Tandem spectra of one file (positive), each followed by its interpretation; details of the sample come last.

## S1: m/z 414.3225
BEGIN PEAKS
{57.0704, 0.319} (C4H9+)
{60.0449, 0.197}
{67.0546, 0.106} (C5H7+)
{69.0703, 0.163} (C5H9+)
{71.0859, 0.533} (C5H11+)
{81.0701, 0.273} (C6H9+)
{83.0858, 0.155} (C6H11+)
{85.1014, 0.335} (C6H13+)
{89.0599, 0.695}
{93.0700, 0.178} (C7H9+)
{95.0857, 0.326} (C7H11+)
{97.1013, 0.131} (C7H13+)
{107.0856, 0.162} (C8H11+)
{109.1013, 0.216} (C8H13+)
{119.0856, 0.231} (C9H11+)
{121.0649, 0.793} (C8H9O+)
{121.1012, 0.133}
{123.1169, 0.082} (C9H15+)
{133.0860, 0.328}
{133.1013, 0.114}
{135.1169, 0.113} (C10H15+)
{147.1169, 0.102} (C11H15+)
{149.1329, 0.081} (C11H17+)
{159.1171, 0.087} (C12H15+)
{165.0912, 0.530} (C10H13O2+)
{209.1173, 0.125} (C12H17O3+)
{271.1540, 1.000} (C14H23O5+)
{396.4204, 0.116}
END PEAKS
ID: Best ion formula, uncertain: C23H44NO5+. A better scan would help confirm this. RT 326 s.

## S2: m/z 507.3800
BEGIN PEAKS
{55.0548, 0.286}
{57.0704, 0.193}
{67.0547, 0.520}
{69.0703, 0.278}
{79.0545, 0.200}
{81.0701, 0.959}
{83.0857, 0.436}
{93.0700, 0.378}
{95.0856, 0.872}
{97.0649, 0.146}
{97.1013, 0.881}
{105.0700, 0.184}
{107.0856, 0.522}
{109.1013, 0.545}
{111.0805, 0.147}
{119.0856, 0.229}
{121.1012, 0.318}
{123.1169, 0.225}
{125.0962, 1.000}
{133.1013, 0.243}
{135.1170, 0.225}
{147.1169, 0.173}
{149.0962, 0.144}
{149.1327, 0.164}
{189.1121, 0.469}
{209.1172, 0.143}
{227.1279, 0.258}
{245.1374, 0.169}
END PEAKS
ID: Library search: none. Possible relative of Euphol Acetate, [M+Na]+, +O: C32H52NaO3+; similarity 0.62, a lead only. Formula candidates: C27H56O6P+, score 0.21. By mass alone: 149.1327 C11H17+, 149.0962 C10H13O+, 147.1169 C11H15+, 135.1170 C10H15+, 123.1169 C9H15+, 119.0856 C9H11+, 111.0805 C7H11O+, 109.1013 C8H13+, 107.0856 C8H11+, 105.0700 C8H9+, 97.1013 C7H13+, 97.0649 C6H9O+, 95.0856 C7H11+, 93.0700 C7H9+, 83.0857 C6H11+, 81.0701 C6H9+, 79.0545 C6H7+, 69.0703 C5H9+, 67.0547 C5H7+, 57.0704 C4H9+, 55.0548 C4H7+. RT 326 s.

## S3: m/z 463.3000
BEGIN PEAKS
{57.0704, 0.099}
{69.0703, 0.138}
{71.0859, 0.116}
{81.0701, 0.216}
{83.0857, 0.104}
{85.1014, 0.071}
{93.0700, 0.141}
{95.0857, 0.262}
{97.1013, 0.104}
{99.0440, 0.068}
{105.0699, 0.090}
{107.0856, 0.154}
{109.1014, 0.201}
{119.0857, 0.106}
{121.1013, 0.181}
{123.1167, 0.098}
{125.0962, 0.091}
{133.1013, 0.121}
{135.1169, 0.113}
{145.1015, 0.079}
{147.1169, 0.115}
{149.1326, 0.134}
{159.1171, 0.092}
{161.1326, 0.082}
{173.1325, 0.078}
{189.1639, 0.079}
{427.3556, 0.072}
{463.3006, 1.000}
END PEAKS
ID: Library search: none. Formula candidates: C34H39O+, score 0.59; C26H43N2O3S+, score 0.11. If C34H39O+: fragments: 189.1639 C14H21+, 173.1325 C13H17+, 161.1326 C12H17+, 159.1171 C12H15+, 149.1326 C11H17+, 147.1169 C11H15+, 145.1015 C11H13+, 135.1169 C10H15+, 123.1167 C9H15+, 119.0857 C9H11+, 109.1014 C8H13+, 107.0856 C8H11+, 105.0699 C8H9+, 97.1013 C7H13+, 95.0857 C7H11+, 93.0700 C7H9+, 85.1014 C6H13+, 83.0857 C6H11+, 81.0701 C6H9+, 71.0859 C5H11+, 69.0703 C5H9+, 57.0704 C4H9+. RT 326 s.

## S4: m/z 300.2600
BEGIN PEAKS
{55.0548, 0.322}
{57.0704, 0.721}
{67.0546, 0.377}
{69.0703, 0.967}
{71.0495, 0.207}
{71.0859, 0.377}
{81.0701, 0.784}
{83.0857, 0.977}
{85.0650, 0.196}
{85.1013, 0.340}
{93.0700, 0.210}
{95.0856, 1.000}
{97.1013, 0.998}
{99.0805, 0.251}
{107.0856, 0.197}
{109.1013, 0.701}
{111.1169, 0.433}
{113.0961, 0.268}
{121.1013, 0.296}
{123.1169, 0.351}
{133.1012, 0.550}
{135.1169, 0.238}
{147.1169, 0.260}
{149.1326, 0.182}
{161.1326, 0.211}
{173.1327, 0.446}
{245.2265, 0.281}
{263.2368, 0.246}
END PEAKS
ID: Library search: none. No confident formula. By mass alone: 99.0805 C6H11O+, 97.1013 C7H13+, 95.0856 C7H11+, 93.0700 C7H9+, 85.1013 C6H13+, 85.0650 C5H9O+, 83.0857 C6H11+, 81.0701 C6H9+, 71.0859 C5H11+, 71.0495 C4H7O+, 69.0703 C5H9+, 67.0546 C5H7+, 57.0704 C4H9+, 55.0548 C4H7+. RT 327 s.

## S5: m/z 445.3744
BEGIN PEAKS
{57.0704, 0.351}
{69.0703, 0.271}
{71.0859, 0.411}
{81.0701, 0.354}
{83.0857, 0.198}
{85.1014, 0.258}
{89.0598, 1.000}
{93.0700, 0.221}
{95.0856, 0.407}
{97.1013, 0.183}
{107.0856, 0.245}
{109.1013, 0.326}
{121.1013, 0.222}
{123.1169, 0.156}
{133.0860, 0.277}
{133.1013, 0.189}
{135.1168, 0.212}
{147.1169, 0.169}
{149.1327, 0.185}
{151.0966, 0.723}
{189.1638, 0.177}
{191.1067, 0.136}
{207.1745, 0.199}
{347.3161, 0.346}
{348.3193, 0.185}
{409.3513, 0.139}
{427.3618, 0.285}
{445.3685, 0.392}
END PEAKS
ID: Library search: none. No confident formula. By mass alone: 151.0966 C6H15O4+, 149.1327 C11H17+, 147.1169 C11H15+, 135.1168 C10H15+, 123.1169 C9H15+, 109.1013 C8H13+, 107.0856 C8H11+, 97.1013 C7H13+, 95.0856 C7H11+, 93.0700 C7H9+, 89.0598 C4H9O2+, 85.1014 C6H13+, 83.0857 C6H11+, 81.0701 C6H9+, 71.0859 C5H11+, 69.0703 C5H9+, 57.0704 C4H9+. RT 327 s.

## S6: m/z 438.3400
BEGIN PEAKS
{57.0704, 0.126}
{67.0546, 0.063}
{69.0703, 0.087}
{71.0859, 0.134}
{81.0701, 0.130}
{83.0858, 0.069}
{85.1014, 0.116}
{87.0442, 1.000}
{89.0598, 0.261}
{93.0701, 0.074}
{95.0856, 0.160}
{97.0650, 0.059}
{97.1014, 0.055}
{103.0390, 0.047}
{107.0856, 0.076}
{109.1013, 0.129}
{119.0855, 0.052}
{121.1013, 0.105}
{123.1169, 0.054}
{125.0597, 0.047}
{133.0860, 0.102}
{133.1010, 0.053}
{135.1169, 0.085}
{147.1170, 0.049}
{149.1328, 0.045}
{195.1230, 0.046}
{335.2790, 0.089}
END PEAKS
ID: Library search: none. No confident formula. By mass alone: 135.1169 C10H15+, 123.1169 C9H15+, 119.0855 C9H11+, 109.1013 C8H13+, 107.0856 C8H11+, 97.1014 C7H13+, 97.0650 C6H9O+, 95.0856 C7H11+, 93.0701 C7H9+, 89.0598 C4H9O2+, 87.0442 C4H7O2+, 85.1014 C6H13+, 83.0858 C6H11+, 81.0701 C6H9+, 71.0859 C5H11+, 69.0703 C5H9+, 67.0546 C5H7+, 57.0704 C4H9+. RT 328 s.

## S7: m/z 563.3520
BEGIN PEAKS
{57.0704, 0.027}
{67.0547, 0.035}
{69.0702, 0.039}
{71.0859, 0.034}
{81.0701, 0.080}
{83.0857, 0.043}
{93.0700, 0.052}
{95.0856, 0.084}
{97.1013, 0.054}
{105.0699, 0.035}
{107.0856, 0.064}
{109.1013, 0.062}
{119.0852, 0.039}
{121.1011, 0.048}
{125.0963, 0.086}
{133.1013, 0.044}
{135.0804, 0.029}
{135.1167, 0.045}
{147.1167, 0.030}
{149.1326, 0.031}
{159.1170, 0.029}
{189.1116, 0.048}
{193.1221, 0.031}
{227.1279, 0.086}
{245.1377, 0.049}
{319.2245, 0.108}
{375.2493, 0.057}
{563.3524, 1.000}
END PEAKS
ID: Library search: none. No confident formula. By mass alone: 159.1170 C12H15+, 149.1326 C11H17+, 147.1167 C11H15+, 135.1167 C10H15+, 135.0804 C9H11O+, 119.0852 C9H11+, 109.1013 C8H13+, 107.0856 C8H11+, 105.0699 C8H9+, 97.1013 C7H13+, 95.0856 C7H11+, 93.0700 C7H9+, 83.0857 C6H11+, 81.0701 C6H9+, 71.0859 C5H11+, 69.0702 C5H9+, 67.0547 C5H7+, 57.0704 C4H9+. RT 328 s.

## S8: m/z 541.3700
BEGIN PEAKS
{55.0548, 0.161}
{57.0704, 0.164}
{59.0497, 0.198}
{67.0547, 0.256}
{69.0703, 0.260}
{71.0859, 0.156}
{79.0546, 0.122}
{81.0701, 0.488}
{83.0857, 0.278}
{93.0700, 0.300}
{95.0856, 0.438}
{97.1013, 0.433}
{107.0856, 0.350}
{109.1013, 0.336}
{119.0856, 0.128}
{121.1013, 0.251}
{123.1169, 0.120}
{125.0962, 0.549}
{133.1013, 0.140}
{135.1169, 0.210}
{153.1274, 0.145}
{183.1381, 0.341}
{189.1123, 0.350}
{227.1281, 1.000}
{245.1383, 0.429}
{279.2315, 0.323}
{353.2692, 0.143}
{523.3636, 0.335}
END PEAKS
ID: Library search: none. Formula candidates: C28H54NaO8+, score 0.16. By mass alone: 153.1274 C10H17O+, 135.1169 C10H15+, 123.1169 C9H15+, 119.0856 C9H11+, 109.1013 C8H13+, 107.0856 C8H11+, 97.1013 C7H13+, 95.0856 C7H11+, 93.0700 C7H9+, 83.0857 C6H11+, 81.0701 C6H9+, 79.0546 C6H7+, 71.0859 C5H11+, 69.0703 C5H9+, 67.0547 C5H7+, 59.0497 C3H7O+, 57.0704 C4H9+, 55.0548 C4H7+. RT 328 s.

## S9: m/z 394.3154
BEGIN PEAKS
{57.0704, 0.177} (C4H9+)
{69.0702, 0.072} (C5H9+)
{71.0859, 0.210} (C5H11+)
{81.0701, 0.095} (C6H9+)
{83.0858, 0.052} (C6H11+)
{85.1013, 0.185} (C6H13+)
{87.0442, 1.000} (C4H7O2+)
{89.0598, 0.550} (C4H9O2+)
{95.0856, 0.090} (C7H11+)
{97.1013, 0.048} (C7H13+)
{103.0390, 0.047} (C4H7O3+)
{104.0707, 0.041}
{107.0703, 0.043} (C4H11O3+)
{107.0855, 0.045} (C8H11+)
{109.1013, 0.068} (C8H13+)
{133.0860, 0.181}
{151.0966, 0.362} (C6H15O4+)
{195.1229, 0.047} (C8H19O5+)
{291.2527, 0.314} (C16H35O4+)
END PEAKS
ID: Best ion formula, uncertain: C20H44NO6+. RT 328 s.
Candidates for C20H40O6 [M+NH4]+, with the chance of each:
  methyl 3-[2-[2-(2-decoxyethoxy)ethoxy]ethoxy]propanoate, CCCCCCCCCCOCCOCCOCCOCCC(=O)OC 0.27
  4-[2-[2-(2-decoxyethoxy)ethoxy]ethoxy]butanoic acid, CCCCCCCCCCOCCOCCOCCOCCCC(=O)O 0.03
  not listed 0.70

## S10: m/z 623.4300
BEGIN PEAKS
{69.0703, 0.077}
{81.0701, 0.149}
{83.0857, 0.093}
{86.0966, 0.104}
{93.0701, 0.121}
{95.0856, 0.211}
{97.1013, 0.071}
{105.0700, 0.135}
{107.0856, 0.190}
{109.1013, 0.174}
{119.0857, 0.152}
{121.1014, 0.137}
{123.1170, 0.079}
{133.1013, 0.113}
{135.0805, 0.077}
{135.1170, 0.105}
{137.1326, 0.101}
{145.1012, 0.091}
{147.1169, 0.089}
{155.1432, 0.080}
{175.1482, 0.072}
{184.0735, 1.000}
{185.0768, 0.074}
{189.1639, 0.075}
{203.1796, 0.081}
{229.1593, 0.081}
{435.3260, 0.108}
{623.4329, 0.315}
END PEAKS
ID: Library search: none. No confident formula. By mass alone: 155.1432 C10H19O+, 147.1169 C11H15+, 145.1012 C11H13+, 137.1326 C10H17+, 135.1170 C10H15+, 135.0805 C9H11O+, 123.1170 C9H15+, 119.0857 C9H11+, 109.1013 C8H13+, 107.0856 C8H11+, 105.0700 C8H9+, 97.1013 C7H13+, 95.0856 C7H11+, 93.0701 C7H9+, 86.0966 C5H12N+, 83.0857 C6H11+, 81.0701 C6H9+, 69.0703 C5H9+. RT 328 s.

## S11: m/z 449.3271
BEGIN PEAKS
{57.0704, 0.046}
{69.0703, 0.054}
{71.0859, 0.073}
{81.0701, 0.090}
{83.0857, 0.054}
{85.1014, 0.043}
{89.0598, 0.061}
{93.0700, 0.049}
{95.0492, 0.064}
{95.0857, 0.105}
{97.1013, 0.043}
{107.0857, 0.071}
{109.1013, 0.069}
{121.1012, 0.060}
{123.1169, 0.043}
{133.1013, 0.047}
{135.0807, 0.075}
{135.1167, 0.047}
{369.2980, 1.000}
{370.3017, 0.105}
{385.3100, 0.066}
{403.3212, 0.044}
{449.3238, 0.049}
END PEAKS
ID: Best ion formula, uncertain: C27H45O5+. A better scan would help confirm this. RT 329 s.

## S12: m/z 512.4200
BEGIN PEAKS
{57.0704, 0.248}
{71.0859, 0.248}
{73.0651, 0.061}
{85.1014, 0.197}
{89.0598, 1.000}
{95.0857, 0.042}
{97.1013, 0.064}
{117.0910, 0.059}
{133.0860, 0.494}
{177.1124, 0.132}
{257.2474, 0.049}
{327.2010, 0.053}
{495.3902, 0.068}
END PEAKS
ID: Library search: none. No confident formula. By mass alone: 117.0910 C6H13O2+, 97.1013 C7H13+, 89.0598 C4H9O2+, 85.1014 C6H13+, 73.0651 C4H9O+, 71.0859 C5H11+, 57.0704 C4H9+. RT 329 s.

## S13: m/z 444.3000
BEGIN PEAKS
{57.0704, 0.269} (C4H9+)
{67.0547, 0.096} (C5H7+)
{69.0703, 0.261} (C5H9+)
{71.0859, 0.279} (C5H11+)
{81.0701, 0.324} (C6H9+)
{83.0857, 0.168} (C6H11+)
{85.1013, 0.184} (C6H13+)
{89.0598, 1.000} (C4H9O2+)
{93.0700, 0.180} (C7H9+)
{95.0856, 0.418} (C7H11+)
{97.1013, 0.131} (C7H13+)
{105.0700, 0.088} (C8H9+)
{107.0856, 0.241} (C8H11+)
{109.1013, 0.415} (C8H13+)
{119.0856, 0.120} (C9H11+)
{121.1012, 0.251}
{123.1168, 0.198} (C9H15+)
{133.0860, 0.321}
{133.1013, 0.134}
{135.1168, 0.236} (C10H15+)
{137.1326, 0.095} (C10H17+)
{147.1169, 0.120} (C11H15+)
{149.1326, 0.176} (C11H17+)
{151.0966, 0.860} (C6H15O4+)
{161.1326, 0.120} (C12H17+)
{175.1483, 0.095} (C13H19+)
{189.1639, 0.107} (C14H21+)
{347.3160, 0.596} (C20H43O4+)
END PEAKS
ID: Tentatively 2-[2-(2-tetradecoxyethoxy)ethoxy]ethyl hydrogen sulfate, CCCCCCCCCCCCCCOCCOCCOCCOS(=O)(=O)O or a related isomer (C20H42O7S, [M+NH4]+). RT 329 s.
Candidates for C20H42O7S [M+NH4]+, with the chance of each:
  2-[2-(2-tetradecoxyethoxy)ethoxy]ethyl hydrogen sulfate, CCCCCCCCCCCCCCOCCOCCOCCOS(=O)(=O)O 0.53
  not listed 0.47

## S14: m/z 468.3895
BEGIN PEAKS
{57.0704, 0.265} (C4H9+)
{71.0859, 0.252} (C5H11+)
{73.0651, 0.055} (C4H9O+)
{85.1013, 0.191} (C6H13+)
{89.0598, 1.000}
{95.0856, 0.041} (C7H11+)
{97.1013, 0.043} (C7H13+)
{133.0860, 0.453}
{177.1123, 0.136}
{257.2473, 0.061} (C16H33O2+)
{283.1748, 0.096} (C12H27O7+)
{451.3651, 0.110} (C24H51O7+)
END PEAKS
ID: Tentatively Hexaethylene glycol monododecyl ether, CCCCCCCCCCCCOCCOCCOCCOCCOCCOCCO or a related isomer (C24H50O7, [M+NH4]+). Likely class: Organooxygen compounds. RT 330 s.
Candidates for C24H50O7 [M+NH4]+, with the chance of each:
  Hexaethylene glycol monododecyl ether, CCCCCCCCCCCCOCCOCCOCCOCCOCCOCCO 0.57
  not listed 0.43

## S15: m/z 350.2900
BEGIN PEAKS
{57.0704, 0.157} (C4H9+)
{71.0859, 0.188} (C5H11+)
{81.0701, 0.051} (C6H9+)
{85.1013, 0.145} (C6H13+)
{87.0442, 1.000} (C4H7O2+)
{89.0598, 0.348}
{95.0856, 0.069} (C7H11+)
{107.0703, 0.401} (C4H11O3+)
{151.0966, 0.087} (C6H15O4+)
{184.0733, 0.070}
{247.2267, 0.244} (C14H31O3+)
END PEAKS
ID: Ion C18H40NO5+, likely [M+NH4]+ of C18H36O5; structure open. RT 330 s.
Candidates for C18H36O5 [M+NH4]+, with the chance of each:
  4-[2-(2-decoxyethoxy)ethoxy]butanoic acid, CCCCCCCCCCOCCOCCOCCCC(=O)O 0.20
  not listed 0.80

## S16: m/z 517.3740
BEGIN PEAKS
{55.0548, 0.078} (C4H7+)
{57.0704, 0.156} (C4H9+)
{67.0546, 0.125} (C5H7+)
{69.0703, 0.124} (C5H9+)
{71.0859, 0.129} (C5H11+)
{81.0701, 0.191} (C6H9+)
{83.0857, 0.148} (C6H11+)
{85.0650, 0.065} (C5H9O+)
{85.1015, 0.094} (C6H13+)
{89.0598, 0.299}
{93.0699, 0.114} (C7H9+)
{95.0856, 0.238} (C7H11+)
{97.1012, 0.139} (C7H13+)
{107.0856, 0.128} (C8H11+)
{109.1013, 0.226} (C8H13+)
{111.0806, 0.085} (C7H11O+)
{119.0855, 0.090} (C9H11+)
{121.0648, 0.073} (C8H9O+)
{121.1013, 0.142}
{123.1170, 0.082} (C9H15+)
{125.0961, 0.103}
{133.0860, 0.189}
{133.1011, 0.097}
{135.1171, 0.111} (C10H15+)
{147.1165, 0.066} (C11H15+)
{229.1433, 0.120} (C12H21O4+)
{447.3477, 0.073}
{517.3747, 1.000} (C28H53O8+ precursor)
END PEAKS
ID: Best ion formula, uncertain: C28H53O8+. RT 330 s.

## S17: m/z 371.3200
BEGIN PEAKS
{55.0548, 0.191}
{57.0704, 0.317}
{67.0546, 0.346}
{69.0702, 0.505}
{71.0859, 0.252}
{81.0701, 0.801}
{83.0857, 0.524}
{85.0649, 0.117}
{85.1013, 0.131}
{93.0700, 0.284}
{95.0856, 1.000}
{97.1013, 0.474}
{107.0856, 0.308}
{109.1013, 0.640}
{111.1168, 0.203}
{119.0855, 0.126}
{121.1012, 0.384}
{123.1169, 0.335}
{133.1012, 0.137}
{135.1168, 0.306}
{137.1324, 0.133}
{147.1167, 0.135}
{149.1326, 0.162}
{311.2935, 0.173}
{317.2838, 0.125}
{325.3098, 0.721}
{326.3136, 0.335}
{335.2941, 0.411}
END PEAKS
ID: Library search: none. No confident formula. By mass alone: 149.1326 C11H17+, 147.1167 C11H15+, 137.1324 C10H17+, 135.1168 C10H15+, 123.1169 C9H15+, 119.0855 C9H11+, 111.1168 C8H15+, 109.1013 C8H13+, 107.0856 C8H11+, 97.1013 C7H13+, 95.0856 C7H11+, 93.0700 C7H9+, 85.1013 C6H13+, 85.0649 C5H9O+, 83.0857 C6H11+, 81.0701 C6H9+, 71.0859 C5H11+, 69.0702 C5H9+, 67.0546 C5H7+, 57.0704 C4H9+, 55.0548 C4H7+. RT 330 s.

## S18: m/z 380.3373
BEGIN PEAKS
{57.0704, 0.244} (C4H9+)
{71.0859, 0.231} (C5H11+)
{85.1014, 0.167} (C6H13+)
{89.0598, 1.000}
{107.0703, 0.060} (C4H11O3+)
{133.0860, 0.388}
{151.0967, 0.056} (C6H15O4+)
{177.1123, 0.089}
{195.1228, 0.301} (C8H19O5+)
{363.3111, 0.293} (C20H43O5+)
END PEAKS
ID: Likely 3,6,9,12-Tetraoxatetracosan-1-ol, CCCCCCCCCCCCOCCOCCOCCOCCO or a close isomer (C20H42O5, [M+NH4]+). RT 330 s.
Candidates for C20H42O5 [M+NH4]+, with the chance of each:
  3,6,9,12-Tetraoxatetracosan-1-ol, CCCCCCCCCCCCOCCOCCOCCOCCO 0.81
  2-[2-[2-[2-(3-methylundecoxy)ethoxy]ethoxy]ethoxy]ethanol, CCCCCCCCC(C)CCOCCOCCOCCOCCO 0.06
  not listed 0.13

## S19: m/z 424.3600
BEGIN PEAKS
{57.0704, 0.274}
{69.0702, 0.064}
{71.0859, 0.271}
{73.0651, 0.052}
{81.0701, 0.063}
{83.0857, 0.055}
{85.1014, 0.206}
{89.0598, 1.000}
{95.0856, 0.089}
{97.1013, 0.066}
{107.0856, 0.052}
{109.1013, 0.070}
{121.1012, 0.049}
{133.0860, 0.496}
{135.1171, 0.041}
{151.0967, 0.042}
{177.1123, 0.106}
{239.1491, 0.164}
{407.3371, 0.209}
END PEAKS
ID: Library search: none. No confident formula. By mass alone: 109.1013 C8H13+, 107.0856 C8H11+, 97.1013 C7H13+, 95.0856 C7H11+, 89.0598 C4H9O2+, 85.1014 C6H13+, 83.0857 C6H11+, 81.0701 C6H9+, 73.0651 C4H9O+, 71.0859 C5H11+, 69.0702 C5H9+, 57.0704 C4H9+. RT 331 s.

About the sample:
Organism or sample type: Homo sapiens
Acquired on: Q Exactive
Preparation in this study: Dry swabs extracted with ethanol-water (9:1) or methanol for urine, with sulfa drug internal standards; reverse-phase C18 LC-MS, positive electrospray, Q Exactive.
Sample: clinical group: healthy; material: arm skin; extract: ethanol-water (9:1); method: C18 positive ESI, Q Exactive
Dataset: Amerindians UrbanizationGradient
Keywords: feces, urine, skin, urban
